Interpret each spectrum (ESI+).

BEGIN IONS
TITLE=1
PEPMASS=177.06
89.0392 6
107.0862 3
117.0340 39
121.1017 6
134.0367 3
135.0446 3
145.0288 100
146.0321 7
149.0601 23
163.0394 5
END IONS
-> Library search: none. No formula scored well. Elutes at 7.5 min.

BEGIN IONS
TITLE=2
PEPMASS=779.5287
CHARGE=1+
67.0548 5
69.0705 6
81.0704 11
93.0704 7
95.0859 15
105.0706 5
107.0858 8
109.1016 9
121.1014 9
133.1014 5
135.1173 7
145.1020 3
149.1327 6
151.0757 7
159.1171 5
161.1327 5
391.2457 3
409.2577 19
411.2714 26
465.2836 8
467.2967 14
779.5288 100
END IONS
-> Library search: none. No formula scored well. By mass alone: 161.1327 C12H17+, 159.1171 C12H15+, 149.1327 C11H17+, 145.1020 C11H13+, 109.1016 C8H13+, 107.0858 C8H11+, 105.0706 C8H9+, 95.0859 C7H11+, 93.0704 C7H9+, 81.0704 C6H9+, 69.0705 C5H9+, 67.0548 C5H7+. Elutes at 7.7 min.

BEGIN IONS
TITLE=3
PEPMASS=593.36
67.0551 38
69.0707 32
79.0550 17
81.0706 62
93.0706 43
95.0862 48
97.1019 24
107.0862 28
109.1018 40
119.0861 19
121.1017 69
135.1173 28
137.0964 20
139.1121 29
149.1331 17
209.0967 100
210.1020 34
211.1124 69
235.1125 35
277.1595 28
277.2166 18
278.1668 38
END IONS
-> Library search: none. No formula scored well. By mass alone: 149.1331 C11H17+, 139.1121 C9H15O+, 137.0964 C9H13O+, 119.0861 C9H11+, 109.1018 C8H13+, 107.0862 C8H11+, 97.1019 C7H13+, 95.0862 C7H11+, 93.0706 C7H9+, 81.0706 C6H9+, 79.0550 C6H7+, 69.0707 C5H9+, 67.0551 C5H7+. Elutes at 7.8 min.

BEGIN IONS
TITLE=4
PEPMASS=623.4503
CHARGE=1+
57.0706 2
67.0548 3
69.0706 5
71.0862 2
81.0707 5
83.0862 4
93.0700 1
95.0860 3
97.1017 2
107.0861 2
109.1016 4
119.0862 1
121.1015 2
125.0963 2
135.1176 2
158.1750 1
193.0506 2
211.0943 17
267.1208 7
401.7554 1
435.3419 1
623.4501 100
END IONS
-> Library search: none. No formula scored well. By mass alone: 125.0963 C8H13O+, 119.0862 C9H11+, 109.1016 C8H13+, 107.0861 C8H11+, 97.1017 C7H13+, 95.0860 C7H11+, 93.0700 C7H9+, 83.0862 C6H11+, 81.0707 C6H9+, 71.0862 C5H11+, 69.0706 C5H9+, 67.0548 C5H7+, 57.0706 C4H9+. Elutes at 7.8 min.

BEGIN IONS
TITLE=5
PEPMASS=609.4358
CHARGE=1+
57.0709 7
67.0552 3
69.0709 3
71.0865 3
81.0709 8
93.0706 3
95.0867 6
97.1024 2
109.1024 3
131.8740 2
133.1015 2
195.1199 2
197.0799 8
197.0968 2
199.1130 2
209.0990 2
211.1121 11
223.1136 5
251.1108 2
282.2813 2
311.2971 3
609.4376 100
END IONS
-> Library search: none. No formula scored well. By mass alone: 93.0706 C7H9+. Elutes at 7.7 min.

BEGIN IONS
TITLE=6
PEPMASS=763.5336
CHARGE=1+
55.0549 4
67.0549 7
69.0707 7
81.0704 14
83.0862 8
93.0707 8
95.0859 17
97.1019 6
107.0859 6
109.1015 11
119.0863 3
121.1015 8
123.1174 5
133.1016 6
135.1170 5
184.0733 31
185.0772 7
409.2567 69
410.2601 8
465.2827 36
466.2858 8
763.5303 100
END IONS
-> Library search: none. No formula scored well. By mass alone: 109.1015 C8H13+, 107.0859 C8H11+, 97.1019 C7H13+, 95.0859 C7H11+, 93.0707 C7H9+, 83.0862 C6H11+, 81.0704 C6H9+, 69.0707 C5H9+, 67.0549 C5H7+, 55.0549 C4H7+. Elutes at 7.7 min.

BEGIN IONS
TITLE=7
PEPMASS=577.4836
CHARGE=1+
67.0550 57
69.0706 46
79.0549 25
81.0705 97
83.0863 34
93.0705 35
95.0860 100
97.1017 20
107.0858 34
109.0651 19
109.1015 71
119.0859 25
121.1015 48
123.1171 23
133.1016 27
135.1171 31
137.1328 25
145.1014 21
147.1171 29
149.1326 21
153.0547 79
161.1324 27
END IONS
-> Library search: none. No formula scored well. By mass alone: 161.1324 C12H17+, 153.0547 C8H9O3+, 149.1326 C11H17+, 147.1171 C11H15+, 145.1014 C11H13+, 137.1328 C10H17+, 119.0859 C9H11+, 109.1015 C8H13+, 109.0651 C7H9O+, 107.0858 C8H11+, 97.1017 C7H13+, 95.0860 C7H11+, 93.0705 C7H9+, 83.0863 C6H11+, 81.0705 C6H9+, 79.0549 C6H7+, 69.0706 C5H9+, 67.0550 C5H7+. Elutes at 7.7 min.

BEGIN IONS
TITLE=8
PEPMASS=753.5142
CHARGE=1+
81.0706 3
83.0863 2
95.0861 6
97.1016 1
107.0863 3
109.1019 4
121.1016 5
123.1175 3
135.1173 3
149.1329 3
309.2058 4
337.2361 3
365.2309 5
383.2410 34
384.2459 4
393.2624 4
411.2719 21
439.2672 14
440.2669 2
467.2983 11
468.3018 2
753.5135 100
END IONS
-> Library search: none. No formula scored well. By mass alone: 149.1329 C11H17+, 109.1019 C8H13+, 107.0863 C8H11+, 95.0861 C7H11+, 81.0706 C6H9+. Elutes at 7.5 min.

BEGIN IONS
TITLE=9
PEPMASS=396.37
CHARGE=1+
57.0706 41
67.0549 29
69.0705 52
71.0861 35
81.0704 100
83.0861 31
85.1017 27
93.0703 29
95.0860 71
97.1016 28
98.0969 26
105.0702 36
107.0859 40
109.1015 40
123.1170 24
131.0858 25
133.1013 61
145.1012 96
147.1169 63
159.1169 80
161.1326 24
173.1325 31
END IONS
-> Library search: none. No formula scored well. By mass alone: 173.1325 C13H17+, 161.1326 C12H17+, 159.1169 C12H15+, 147.1169 C11H15+, 145.1012 C11H13+, 131.0858 C10H11+, 109.1015 C8H13+, 107.0859 C8H11+, 105.0702 C8H9+, 98.0969 C6H12N+, 97.1016 C7H13+, 95.0860 C7H11+, 93.0703 C7H9+, 85.1017 C6H13+, 83.0861 C6H11+, 81.0704 C6H9+, 71.0861 C5H11+, 69.0705 C5H9+, 67.0549 C5H7+, 57.0706 C4H9+. Elutes at 7.6 min.

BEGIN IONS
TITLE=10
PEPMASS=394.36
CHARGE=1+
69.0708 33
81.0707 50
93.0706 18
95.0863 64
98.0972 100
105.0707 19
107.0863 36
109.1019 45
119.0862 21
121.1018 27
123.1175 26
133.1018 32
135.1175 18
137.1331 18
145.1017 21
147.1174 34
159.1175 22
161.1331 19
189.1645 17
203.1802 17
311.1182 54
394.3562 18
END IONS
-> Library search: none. No formula scored well. By mass alone: 161.1331 C12H17+, 159.1175 C12H15+, 147.1174 C11H15+, 145.1017 C11H13+, 137.1331 C10H17+, 119.0862 C9H11+, 109.1019 C8H13+, 107.0863 C8H11+, 105.0707 C8H9+, 98.0972 C6H12N+, 95.0863 C7H11+, 93.0706 C7H9+, 81.0707 C6H9+. Elutes at 7.7 min.

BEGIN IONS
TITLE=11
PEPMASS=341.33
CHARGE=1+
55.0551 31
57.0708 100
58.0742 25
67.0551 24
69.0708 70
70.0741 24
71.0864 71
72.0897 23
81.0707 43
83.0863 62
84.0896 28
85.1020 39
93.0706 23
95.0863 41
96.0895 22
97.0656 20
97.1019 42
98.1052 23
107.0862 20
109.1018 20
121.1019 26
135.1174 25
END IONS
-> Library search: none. No formula scored well. By mass alone: 109.1018 C8H13+, 107.0862 C8H11+, 97.1019 C7H13+, 97.0656 C6H9O+, 95.0863 C7H11+, 93.0706 C7H9+, 85.1020 C6H13+, 83.0863 C6H11+, 81.0707 C6H9+. Elutes at 7.6 min.

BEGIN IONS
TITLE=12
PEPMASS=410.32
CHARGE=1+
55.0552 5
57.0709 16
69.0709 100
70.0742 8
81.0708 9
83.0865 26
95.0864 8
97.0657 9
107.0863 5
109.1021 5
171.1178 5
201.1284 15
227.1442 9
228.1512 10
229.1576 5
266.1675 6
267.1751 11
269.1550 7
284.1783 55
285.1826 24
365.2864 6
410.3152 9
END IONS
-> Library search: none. No formula scored well. By mass alone: 171.1178 C13H15+, 109.1021 C8H13+, 107.0863 C8H11+, 97.0657 C6H9O+, 95.0864 C7H11+. Elutes at 7.7 min.

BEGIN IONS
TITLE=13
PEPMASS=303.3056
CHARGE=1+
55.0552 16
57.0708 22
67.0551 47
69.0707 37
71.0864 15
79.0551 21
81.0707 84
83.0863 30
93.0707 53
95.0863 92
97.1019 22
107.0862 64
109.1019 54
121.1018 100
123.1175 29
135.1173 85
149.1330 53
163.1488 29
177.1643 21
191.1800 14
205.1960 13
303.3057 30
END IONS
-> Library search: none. No formula scored well. By mass alone: 163.1488 C12H19+, 149.1330 C11H17+, 109.1019 C8H13+, 107.0862 C8H11+, 97.1019 C7H13+, 95.0863 C7H11+, 93.0707 C7H9+, 83.0863 C6H11+, 81.0707 C6H9+, 79.0551 C6H7+, 71.0864 C5H11+, 69.0707 C5H9+. Elutes at 7.6 min.

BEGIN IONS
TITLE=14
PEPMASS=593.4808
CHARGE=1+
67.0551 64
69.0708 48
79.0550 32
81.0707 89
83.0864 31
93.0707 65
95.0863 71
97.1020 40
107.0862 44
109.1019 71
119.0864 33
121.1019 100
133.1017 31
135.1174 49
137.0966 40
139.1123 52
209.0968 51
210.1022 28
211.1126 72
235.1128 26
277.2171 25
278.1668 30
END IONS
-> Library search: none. No formula scored well. By mass alone: 139.1123 C9H15O+, 137.0966 C9H13O+, 119.0864 C9H11+, 109.1019 C8H13+, 107.0862 C8H11+, 97.1020 C7H13+, 95.0863 C7H11+, 93.0707 C7H9+, 81.0707 C6H9+, 79.0550 C6H7+. Elutes at 7.8 min.

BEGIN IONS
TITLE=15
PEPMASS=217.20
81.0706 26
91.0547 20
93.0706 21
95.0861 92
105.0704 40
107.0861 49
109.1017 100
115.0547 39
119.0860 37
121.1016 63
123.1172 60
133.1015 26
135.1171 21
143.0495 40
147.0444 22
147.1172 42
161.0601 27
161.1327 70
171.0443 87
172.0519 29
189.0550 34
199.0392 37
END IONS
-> The ion at 109.1017 would be the monomer if this is a proton-bound dimer. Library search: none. No formula scored well. Elutes at 7.8 min.

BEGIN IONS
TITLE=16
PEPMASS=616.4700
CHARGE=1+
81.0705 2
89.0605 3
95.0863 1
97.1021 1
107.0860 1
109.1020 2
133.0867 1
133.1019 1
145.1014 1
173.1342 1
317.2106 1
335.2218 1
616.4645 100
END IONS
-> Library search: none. No formula scored well. By mass alone: 145.1014 C11H13+, 109.1020 C8H13+, 107.0860 C8H11+, 97.1021 C7H13+, 95.0863 C7H11+, 89.0605 C4H9O2+, 81.0705 C6H9+. Often a marker: 89.0605 (polyethylene glycol unit); isomers are possible. Elutes at 7.8 min.

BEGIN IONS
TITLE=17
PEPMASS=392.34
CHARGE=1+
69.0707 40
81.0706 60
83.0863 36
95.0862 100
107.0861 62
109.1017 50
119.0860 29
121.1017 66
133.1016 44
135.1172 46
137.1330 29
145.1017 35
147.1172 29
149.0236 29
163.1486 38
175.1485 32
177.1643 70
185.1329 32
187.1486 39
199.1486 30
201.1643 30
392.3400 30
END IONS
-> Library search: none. No formula scored well. By mass alone: 163.1486 C12H19+, 147.1172 C11H15+, 145.1017 C11H13+, 137.1330 C10H17+, 119.0860 C9H11+, 109.1017 C8H13+, 107.0861 C8H11+, 95.0862 C7H11+, 83.0863 C6H11+, 81.0706 C6H9+, 69.0707 C5H9+. Elutes at 7.5 min.

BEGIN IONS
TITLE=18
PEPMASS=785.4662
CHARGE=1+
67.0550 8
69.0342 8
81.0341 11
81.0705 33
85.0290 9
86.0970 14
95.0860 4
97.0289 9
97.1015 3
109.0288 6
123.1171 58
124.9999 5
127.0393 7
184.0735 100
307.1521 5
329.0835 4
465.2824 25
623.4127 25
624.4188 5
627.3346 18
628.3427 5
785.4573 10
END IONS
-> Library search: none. No formula scored well. By mass alone: 127.0393 C6H7O3+, 109.0288 C6H5O2+, 97.0289 C5H5O2+, 86.0970 C5H12N+, 85.0290 C4H5O2+, 81.0705 C6H9+, 81.0341 C5H5O+, 69.0342 C4H5O+, 67.0550 C5H7+. Elutes at 7.9 min.

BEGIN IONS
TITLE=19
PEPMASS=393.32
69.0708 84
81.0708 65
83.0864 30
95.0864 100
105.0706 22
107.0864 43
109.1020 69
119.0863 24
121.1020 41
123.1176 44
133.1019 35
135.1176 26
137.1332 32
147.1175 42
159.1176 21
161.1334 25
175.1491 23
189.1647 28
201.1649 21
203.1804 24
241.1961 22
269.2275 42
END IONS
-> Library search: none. No formula scored well. By mass alone: 161.1334 C12H17+, 159.1176 C12H15+, 147.1175 C11H15+, 137.1332 C10H17+, 119.0863 C9H11+, 109.1020 C8H13+, 107.0864 C8H11+, 105.0706 C8H9+, 95.0864 C7H11+. Elutes at 7.7 min.

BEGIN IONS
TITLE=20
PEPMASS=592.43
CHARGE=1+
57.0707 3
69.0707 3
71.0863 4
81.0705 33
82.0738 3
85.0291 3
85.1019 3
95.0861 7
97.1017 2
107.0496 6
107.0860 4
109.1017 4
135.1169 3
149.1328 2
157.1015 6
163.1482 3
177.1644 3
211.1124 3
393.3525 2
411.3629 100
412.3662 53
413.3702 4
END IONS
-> [M+H]+ of C35H58O7; a weak lead is CCC(CCC(C)C1CCC2C3C(=O)C=C4CC(OC5OC(CO)C(O)C(O)C5O)CCC4(C)C3CCC12C)C(C)C or something close to it. The selected precursor is its M+1 isotope peak. Estimated probability 0.58. Elutes at 7.8 min.

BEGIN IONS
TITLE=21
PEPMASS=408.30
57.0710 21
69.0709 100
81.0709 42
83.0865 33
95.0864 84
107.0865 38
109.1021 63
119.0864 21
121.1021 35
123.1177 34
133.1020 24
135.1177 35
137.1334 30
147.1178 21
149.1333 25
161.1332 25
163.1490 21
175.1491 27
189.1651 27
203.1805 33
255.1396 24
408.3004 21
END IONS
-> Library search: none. No formula scored well. By mass alone: 163.1490 C12H19+, 161.1332 C12H17+, 149.1333 C11H17+, 137.1334 C10H17+, 119.0864 C9H11+, 109.1021 C8H13+. Elutes at 7.8 min.

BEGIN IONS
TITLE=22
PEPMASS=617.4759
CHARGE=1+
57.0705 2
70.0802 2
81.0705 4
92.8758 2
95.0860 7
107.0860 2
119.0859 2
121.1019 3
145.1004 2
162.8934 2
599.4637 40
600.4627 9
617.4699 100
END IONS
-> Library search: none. No formula scored well. By mass alone: 119.0859 C9H11+, 107.0860 C8H11+, 95.0860 C7H11+, 81.0705 C6H9+. Elutes at 7.7 min.

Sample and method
Species: Euphorbiaceae
Instrument: Q-Exactive Plus
Preparation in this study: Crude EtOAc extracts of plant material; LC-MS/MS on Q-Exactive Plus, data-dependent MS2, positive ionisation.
Method: Q-Exactive Plus, ddMS2, positive mode
Extract: ethyl acetate
Setting: New Caledonia
Material: plant crude extract
Title: New Caledonian Euphorbiaceae part2
